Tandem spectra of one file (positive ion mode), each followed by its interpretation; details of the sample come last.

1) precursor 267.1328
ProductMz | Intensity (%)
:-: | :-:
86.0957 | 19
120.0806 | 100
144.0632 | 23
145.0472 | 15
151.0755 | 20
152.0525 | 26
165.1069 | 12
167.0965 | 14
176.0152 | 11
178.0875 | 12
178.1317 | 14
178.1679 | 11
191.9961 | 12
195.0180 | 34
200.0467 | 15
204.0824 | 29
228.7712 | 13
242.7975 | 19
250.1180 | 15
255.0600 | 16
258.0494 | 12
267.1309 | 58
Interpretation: Tentative composition C13H19N2O4+. This scan alone may not settle the call. Much of the strong signal is not assigned to this ion. Eluted at 85 s.

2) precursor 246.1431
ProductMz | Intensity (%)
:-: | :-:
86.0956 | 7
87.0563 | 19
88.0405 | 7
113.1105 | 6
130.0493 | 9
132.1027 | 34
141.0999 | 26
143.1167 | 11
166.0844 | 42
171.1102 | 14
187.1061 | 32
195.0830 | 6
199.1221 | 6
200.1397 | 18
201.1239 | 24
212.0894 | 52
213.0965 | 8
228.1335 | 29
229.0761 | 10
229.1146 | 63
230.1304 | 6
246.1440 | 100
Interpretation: [M+H]+ of C10H19N3O4; a weak lead is Asparaginyl-Isoleucine, CCC(C)C(NC(=O)C(N)CC(N)=O)C(=O)O or something close to it. Eluted at 86 s.

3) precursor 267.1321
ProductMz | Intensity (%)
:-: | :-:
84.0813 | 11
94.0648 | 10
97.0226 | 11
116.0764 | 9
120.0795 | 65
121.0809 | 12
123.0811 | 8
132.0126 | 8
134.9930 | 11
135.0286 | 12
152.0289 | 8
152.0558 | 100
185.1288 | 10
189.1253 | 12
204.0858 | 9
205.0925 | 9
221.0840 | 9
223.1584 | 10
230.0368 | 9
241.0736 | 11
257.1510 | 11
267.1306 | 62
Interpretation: Tentative composition C13H19N2O4+. This scan alone may not settle the call. Much of the strong signal is not assigned to this ion. Eluted at 82 s.

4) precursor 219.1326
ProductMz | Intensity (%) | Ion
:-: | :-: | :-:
86.0975 | 8 | 
87.0990 | 1 | 
90.0546 | 1 | 
116.0342 | 1 | 
116.9872 | 1 | 
117.0535 | 1 | 
129.1006 | 1 | 
132.0394 | 1 | 
132.1012 | 31 | C6H14NO2+ loss of C3H5NO2
133.1062 | 2 | 
140.0877 | 1 | 
155.9676 | 1 | 
158.9608 | 1 | 
159.0910 | 1 | 
173.1278 | 19 | C8H17N2O2+ loss of CH2O2
179.1203 | 1 | 
199.9951 | 1 | 
201.1248 | 11 | 
202.0513 | 1 | 
202.1066 | 1 | C9H16NO4+ loss of NH3
202.1259 | 1 | 
219.1327 | 100 | C9H19N2O4+ (precursor)
Interpretation: Ion C9H19N2O4+, likely [M+H]+ of C9H18N2O4; structure open. Class: Carboxylic acids and derivatives. This scan alone may not settle the call. Eluted at 82 s.
Possible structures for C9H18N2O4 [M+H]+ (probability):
0.31 Serylleucine, CC(C)CC(NC(=O)C(N)CO)C(=O)O
0.08 Ser-Ile, CCC(C)C(NC(=O)C(N)CO)C(=O)O
0.61 none of these

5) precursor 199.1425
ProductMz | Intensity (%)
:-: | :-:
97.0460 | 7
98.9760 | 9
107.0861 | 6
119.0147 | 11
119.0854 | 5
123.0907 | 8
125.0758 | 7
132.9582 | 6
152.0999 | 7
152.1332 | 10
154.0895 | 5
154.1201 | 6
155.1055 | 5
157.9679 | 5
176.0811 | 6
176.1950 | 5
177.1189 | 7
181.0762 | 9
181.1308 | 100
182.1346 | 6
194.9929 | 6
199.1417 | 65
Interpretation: Tentative composition C10H19N2O2+. Eluted at 74 s.

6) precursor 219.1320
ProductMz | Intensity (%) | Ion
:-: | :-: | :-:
82.9819 | 2 | 
86.0987 | 11 | 
87.1022 | 3 | 
90.0535 | 5 | C3H8NO2+ loss of C6H11NO2
109.0254 | 2 | 
116.0350 | 2 | 
116.0677 | 3 | 
119.0702 | 3 | C5H11O3+ loss of C4H8N2O
132.1019 | 38 | C6H14NO2+ loss of C3H5NO2
133.1040 | 5 | 
155.1143 | 2 | 
170.9556 | 3 | 
173.1278 | 22 | C8H17N2O2+ loss of CH2O2
175.0857 | 3 | 
177.1139 | 3 | 
199.1195 | 4 | 
200.0731 | 3 | 
201.1242 | 7 | 
202.1042 | 3 | 
209.0989 | 3 | 
217.1543 | 3 | 
219.1321 | 100 | C9H19N2O4+ (precursor)
Interpretation: [M+H]+ of C9H18N2O4; a weak lead is Serylleucine, CC(C)CC(NC(=O)C(N)CO)C(=O)O or something close to it. Class: Carboxylic acids and derivatives. Eluted at 86 s.
Possible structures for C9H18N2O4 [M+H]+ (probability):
0.32 Serylleucine, CC(C)CC(NC(=O)C(N)CO)C(=O)O
0.04 CC(C)CC(NC(=O)C(O)CN)C(=O)O
0.64 none of these

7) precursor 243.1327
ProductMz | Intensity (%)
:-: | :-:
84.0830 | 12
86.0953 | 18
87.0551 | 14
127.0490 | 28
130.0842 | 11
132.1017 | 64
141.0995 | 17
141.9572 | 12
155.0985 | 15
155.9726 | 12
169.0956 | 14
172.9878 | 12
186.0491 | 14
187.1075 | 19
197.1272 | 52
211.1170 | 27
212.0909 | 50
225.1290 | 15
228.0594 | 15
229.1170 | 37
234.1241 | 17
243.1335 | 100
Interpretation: Ion C11H19N2O4+, likely [M+H]+ of C11H18N2O4; structure open. Eluted at 85 s.

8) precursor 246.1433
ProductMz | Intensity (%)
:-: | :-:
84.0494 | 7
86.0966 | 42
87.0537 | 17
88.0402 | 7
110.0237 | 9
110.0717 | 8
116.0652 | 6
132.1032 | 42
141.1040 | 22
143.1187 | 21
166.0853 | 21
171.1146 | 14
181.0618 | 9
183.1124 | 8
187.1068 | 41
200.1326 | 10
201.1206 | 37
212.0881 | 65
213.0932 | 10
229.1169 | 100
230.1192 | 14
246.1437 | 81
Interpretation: [M+H]+ of C10H19N3O4; a weak lead is Asparaginyl-Isoleucine, CCC(C)C(NC(=O)C(N)CC(N)=O)C(=O)O or something close to it. Eluted at 88 s.

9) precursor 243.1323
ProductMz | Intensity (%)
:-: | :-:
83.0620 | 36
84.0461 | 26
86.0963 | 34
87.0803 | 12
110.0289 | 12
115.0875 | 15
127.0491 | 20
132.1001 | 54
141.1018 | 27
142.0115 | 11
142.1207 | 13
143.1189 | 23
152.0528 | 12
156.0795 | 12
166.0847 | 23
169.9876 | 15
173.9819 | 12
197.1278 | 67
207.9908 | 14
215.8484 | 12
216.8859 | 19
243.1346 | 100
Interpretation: Ion C11H19N2O4+, likely [M+H]+ of C11H18N2O4; structure open. Eluted at 87 s.

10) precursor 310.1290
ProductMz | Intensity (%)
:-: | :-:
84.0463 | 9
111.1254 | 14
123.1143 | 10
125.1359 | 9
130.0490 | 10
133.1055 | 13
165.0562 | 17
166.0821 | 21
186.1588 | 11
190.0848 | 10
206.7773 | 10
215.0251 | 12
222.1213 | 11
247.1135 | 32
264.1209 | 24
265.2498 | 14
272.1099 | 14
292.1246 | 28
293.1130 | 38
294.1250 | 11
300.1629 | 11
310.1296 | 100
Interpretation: Low-mass fragments fit 130.0490 C5H8NO3+. Formula: undetermined. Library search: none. Eluted at 75 s.

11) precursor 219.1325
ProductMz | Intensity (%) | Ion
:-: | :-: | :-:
86.0973 | 7 | C5H12N+ loss of C4H7NO4
90.0566 | 2 | 
98.0312 | 4 | 
98.9800 | 4 | 
118.0858 | 3 | C5H12NO2+ loss of C4H7NO2
120.0798 | 4 | C8H10N+ loss of CH9NO4
128.1064 | 2 | C7H14NO+ loss of C2H5NO3
132.0420 | 3 | 
132.1019 | 26 | C6H14NO2+ loss of C3H5NO2
134.0938 | 2 | 
136.0750 | 2 | C8H10NO+ loss of CH9NO3
142.0855 | 3 | C7H12NO2+ loss of C2H7NO2
147.0394 | 3 | C4H7N2O4+ loss of C5H12
150.0513 | 3 | 
153.0922 | 3 | 
158.0651 | 2 | 
173.1278 | 15 | C8H17N2O2+ loss of CH2O2
176.1140 | 2 | 
201.1265 | 15 | 
202.1076 | 4 | C9H16NO4+ loss of NH3
202.1255 | 4 | 
219.1317 | 100 | C9H19N2O4+ (precursor)
Interpretation: [M+H]+ of C9H18N2O4; a weak lead is Serylleucine, CC(C)CC(NC(=O)C(N)CO)C(=O)O or something close to it. Class: Carboxylic acids and derivatives. Eluted at 88 s.
Possible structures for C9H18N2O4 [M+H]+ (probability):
0.22 Serylleucine, CC(C)CC(NC(=O)C(N)CO)C(=O)O
0.05 CC(C)CC(NC(=O)C(O)CN)C(=O)O
0.73 none of these

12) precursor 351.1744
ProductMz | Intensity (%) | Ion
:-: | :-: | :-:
86.0961 | 34 | C5H12N+
120.0845 | 22 | 
152.1051 | 19 | 
181.0520 | 22 | C12H7NO+•
186.1208 | 21 | 
189.1217 | 74 | C8H17N2O3+ loss of C6H10O5
190.1199 | 17 | 
196.1337 | 16 | C11H18NO2+ loss of C3H9NO6
201.0851 | 18 | C8H13N2O4+ loss of C6H14O4
201.1210 | 17 | C9H17N2O3+ loss of C5H10O5
202.1271 | 22 | 
203.1374 | 16 | C9H19N2O3+ loss of C5H8O5
212.1247 | 17 | 
230.0940 | 18 | 
251.1493 | 19 | C11H23O6+ loss of C3H4N2O2
267.1336 | 100 | C13H19N2O4+ loss of CH8O4
297.1311 | 19 | 
315.1575 | 82 | 
331.1359 | 22 | 
333.1626 | 59 | C14H25N2O7+ loss of H2O
349.1922 | 27 | 
351.1723 | 35 | C14H27N2O8+ (precursor)
Interpretation: Tentative composition C14H27N2O8+. This scan alone may not settle the call. Eluted at 81 s.

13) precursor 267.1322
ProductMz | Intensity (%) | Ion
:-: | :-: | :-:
116.0731 | 9 | 
120.0503 | 6 | 
120.0804 | 100 | C8H10N+ loss of C5H9NO4
121.0695 | 9 | 
121.1002 | 7 | C9H13+ loss of C4H6N2O4
124.0445 | 7 | 
125.1314 | 7 | C9H17+ loss of C4H2N2O4
130.0824 | 8 | 
147.1118 | 7 | C6H15N2O2+ loss of C7H4O2
152.0565 | 33 | C7H8N2O2+•
155.0410 | 12 | 
166.0821 | 6 | 
176.0139 | 10 | 
176.1062 | 7 | C11H14NO+ loss of C2H5NO3
180.0052 | 6 | 
189.1221 | 15 | 
205.0444 | 6 | 
205.1456 | 6 | 
222.0866 | 6 | 
244.0318 | 6 | 
249.1208 | 15 | C13H17N2O3+ loss of H2O
267.1321 | 50 | C13H19N2O4+ (precursor)
Interpretation: Tentative composition C13H19N2O4+. Class: Carboxylic acids and derivatives. Eluted at 84 s.

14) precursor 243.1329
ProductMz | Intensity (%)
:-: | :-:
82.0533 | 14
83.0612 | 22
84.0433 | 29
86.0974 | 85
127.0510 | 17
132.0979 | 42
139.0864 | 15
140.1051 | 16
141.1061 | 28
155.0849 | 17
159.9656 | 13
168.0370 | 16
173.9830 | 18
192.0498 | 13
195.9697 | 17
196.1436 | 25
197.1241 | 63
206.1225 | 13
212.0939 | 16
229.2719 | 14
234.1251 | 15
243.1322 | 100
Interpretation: Ion C11H19N2O4+, likely [M+H]+ of C11H18N2O4; structure open. Eluted at 88 s.

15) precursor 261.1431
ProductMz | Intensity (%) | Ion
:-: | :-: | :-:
83.0620 | 3 | 
84.0452 | 16 | C4H6NO+ loss of C7H15NO4
86.0970 | 26 | C5H12N+ loss of C6H9NO5
101.0714 | 3 | 
102.0544 | 5 | C4H8NO2+ loss of C7H13NO3
129.0623 | 5 | 
132.1011 | 39 | C6H14NO2+ loss of C5H7NO3
133.1042 | 5 | 
141.0677 | 2 | 
196.1435 | 3 | 
197.1262 | 39 | C10H17N2O2+ loss of CH2O2 + H2O
198.1289 | 7 | 
225.1213 | 6 | C11H17N2O3+ loss of 2 H2O
242.1490 | 40 | 
243.1334 | 100 | C11H19N2O4+ loss of H2O
244.1362 | 11 | 
261.1438 | 6 | C11H21N2O5+ (precursor)
Interpretation: [M+H]+ of C11H20N2O5; a weak lead is Glu-Leu, CC(C)CC(NC(=O)C(N)CCC(=O)O)C(=O)O or something close to it. Class: Carboxylic acids and derivatives. Eluted at 87 s.
Possible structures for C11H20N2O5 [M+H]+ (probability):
0.18 Glu-Leu, CC(C)CC(NC(=O)C(N)CCC(=O)O)C(=O)O
0.14 glutamylisoleucine, CCC(C)C(NC(=O)C(N)CCC(=O)O)C(=O)O
0.05 gamma-Glutamylleucine, CC(C)CC(NC(=O)CCC(N)C(=O)O)C(=O)O
0.63 none of these

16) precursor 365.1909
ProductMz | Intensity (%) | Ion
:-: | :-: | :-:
132.1042 | 19 | 
138.0532 | 19 | C7H8NO2+
166.0848 | 20 | C9H12NO2+ loss of C6H17NO6
188.0902 | 12 | C8H14NO4+ loss of C7H15NO4
189.0890 | 12 | C12H13O2+ loss of C3H16N2O6
189.1171 | 18 | 
196.1343 | 15 | 
203.1368 | 84 | C9H19N2O3+ loss of C6H10O5
204.1485 | 13 | C14H20O+•
205.1137 | 20 | 
212.1288 | 18 | C11H18NO3+ loss of C4H11NO5
230.1374 | 17 | C11H20NO4+ loss of C4H9NO4
272.0776 | 14 | 
281.1483 | 40 | C14H21N2O4+ loss of CH8O4
311.1570 | 25 | C15H23N2O5+ loss of 3 H2O
329.1677 | 100 | C15H25N2O6+ loss of 2 H2O
330.1709 | 23 | 
337.2026 | 41 | 
339.2139 | 43 | 
347.1833 | 51 | 
357.2260 | 35 | 
365.1870 | 24 | C15H29N2O8+ (precursor)
Interpretation: Tentative composition C15H29N2O8+. This scan alone may not settle the call. Eluted at 76 s.

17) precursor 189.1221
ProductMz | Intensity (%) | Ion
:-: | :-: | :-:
86.0977 | 34 | 
97.9671 | 2 | 
116.9817 | 2 | 
121.0638 | 2 | 
125.9849 | 2 | 
132.1008 | 67 | C6H14NO2+ loss of C2H3NO
132.1749 | 3 | 
133.1065 | 4 | 
134.9876 | 2 | 
143.1170 | 75 | C7H15N2O+ loss of CH2O2
143.9940 | 2 | 
144.1164 | 3 | 
171.1100 | 7 | 
172.1135 | 3 | 
177.9783 | 2 | 
189.1220 | 100 | C8H17N2O3+ (precursor)
Interpretation: Ion C8H17N2O3+, likely [M+H]+ of C8H16N2O3; structure open. Class: Carboxylic acids and derivatives. This scan alone may not settle the call. Eluted at 75 s.
Possible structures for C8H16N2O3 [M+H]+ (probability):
0.15 Gly-Ile, CCC(C)C(NC(=O)CN)C(=O)O
0.85 none of these

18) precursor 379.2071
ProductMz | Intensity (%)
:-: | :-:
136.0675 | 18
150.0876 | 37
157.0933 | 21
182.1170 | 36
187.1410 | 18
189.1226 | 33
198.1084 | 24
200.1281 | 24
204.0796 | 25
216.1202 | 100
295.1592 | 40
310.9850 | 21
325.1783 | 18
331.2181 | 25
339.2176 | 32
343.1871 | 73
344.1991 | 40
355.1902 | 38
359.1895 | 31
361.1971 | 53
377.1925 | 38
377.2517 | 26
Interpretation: Mass differences fit H2O to 361.1971, 2 H2O to 343.1871. Formula: undetermined. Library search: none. Eluted at 85 s.

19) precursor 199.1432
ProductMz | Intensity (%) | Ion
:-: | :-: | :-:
83.9324 | 8 | 
98.9706 | 11 | 
114.0905 | 8 | C6H12NO+ loss of C4H7NO
126.1256 | 8 | 
129.0990 | 9 | 
135.0815 | 8 | 
152.1002 | 7 | 
152.1301 | 6 | 
153.1438 | 7 | 
164.1501 | 7 | 
168.0366 | 9 | 
170.1309 | 8 | 
173.9834 | 6 | 
174.9682 | 11 | 
177.9593 | 10 | 
181.0919 | 6 | 
181.1328 | 100 | C10H17N2O+ loss of H2O
184.1027 | 8 | 
190.0827 | 7 | 
190.1163 | 10 | 
195.9635 | 9 | 
199.1429 | 94 | C10H19N2O2+ (precursor)
Interpretation: Tentative composition C10H19N2O2+. Eluted at 76 s.

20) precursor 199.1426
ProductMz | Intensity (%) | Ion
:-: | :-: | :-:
98.9754 | 21 | 
122.0576 | 8 | 
127.0709 | 9 | 
132.9596 | 8 | 
134.9541 | 9 | 
140.9545 | 8 | 
151.1232 | 6 | C9H15N2+ loss of CH4O2
152.0968 | 24 | 
152.1323 | 17 | 
154.1227 | 8 | C9H16NO+ loss of CH3NO
156.9691 | 7 | 
174.9673 | 9 | 
177.9571 | 9 | 
179.8674 | 6 | 
181.1340 | 100 | C10H17N2O+ loss of H2O
182.1342 | 17 | 
182.1643 | 7 | 
183.0821 | 6 | 
184.0890 | 8 | 
191.1150 | 8 | 
195.1134 | 7 | 
199.1429 | 79 | C10H19N2O2+ (precursor)
Interpretation: Tentative composition C10H19N2O2+. Eluted at 78 s.

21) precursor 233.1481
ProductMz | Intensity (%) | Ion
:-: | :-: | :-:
75.0637 | 1 | 
86.0963 | 2 | C5H12N+ loss of C5H9NO4
106.0472 | 1 | 
132.1008 | 14 | C6H14NO2+ loss of C4H7NO2
133.1021 | 2 | 
142.1230 | 2 | C8H16NO+ loss of C2H5NO3
144.0676 | 2 | 
147.1110 | 1 | C6H15N2O2+ loss of C4H6O2
152.1060 | 2 | C9H14NO+ loss of CH7NO3
169.1374 | 3 | 
170.0694 | 2 | 
180.1088 | 1 | 
186.9206 | 1 | 
187.1437 | 12 | C9H19N2O2+ loss of CH2O2
198.0789 | 1 | 
204.9950 | 1 | 
208.9729 | 1 | 
215.1042 | 2 | 
215.1379 | 14 | C10H19N2O3+ loss of H2O
216.1461 | 2 | 
225.0331 | 1 | 
233.1476 | 100 | C10H21N2O4+ (precursor)
Interpretation: Ion C10H21N2O4+, likely [M+H]+ of C10H20N2O4; structure open. Class: Carboxylic acids and derivatives. Eluted at 76 s.
Possible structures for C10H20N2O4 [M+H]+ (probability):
0.20 Threonylleucine, CC(C)CC(NC(=O)C(N)C(C)O)C(=O)O
0.12 2-[(3-amino-2-hydroxybutanoyl)amino]-4-methylpentanoic acid, CC(C)CC(NC(=O)C(O)C(C)N)C(=O)O
0.03 Thr-Ile, CCC(C)C(NC(=O)C(N)C(C)O)C(=O)O
0.65 none of these

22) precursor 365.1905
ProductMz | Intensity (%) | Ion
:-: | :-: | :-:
123.0497 | 10 | 
149.0291 | 10 | 
159.0597 | 12 | 
193.0347 | 12 | C6H9O7+ loss of C9H20N2O
200.1253 | 19 | 
203.1388 | 67 | C9H19N2O3+ loss of C6H10O5
216.0875 | 14 | C12H12N2O2+•
230.1405 | 19 | C14H18N2O+•
231.1405 | 10 | 
259.1229 | 11 | 
281.1466 | 68 | C14H21N2O4+ loss of CH8O4
311.1552 | 17 | 
329.1717 | 100 | C15H25N2O6+ loss of 2 H2O
330.1727 | 14 | 
337.2098 | 16 | 
339.2170 | 17 | 
340.2232 | 16 | 
347.1778 | 23 | C15H27N2O7+ loss of H2O
355.2161 | 23 | 
357.2365 | 20 | 
363.2537 | 14 | 
365.1922 | 68 | C15H29N2O8+ (precursor)
Interpretation: Tentative composition C15H29N2O8+. This scan alone may not settle the call. Eluted at 75 s.

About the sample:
Organism: Mus musculus
MS platform: maXis
Preparation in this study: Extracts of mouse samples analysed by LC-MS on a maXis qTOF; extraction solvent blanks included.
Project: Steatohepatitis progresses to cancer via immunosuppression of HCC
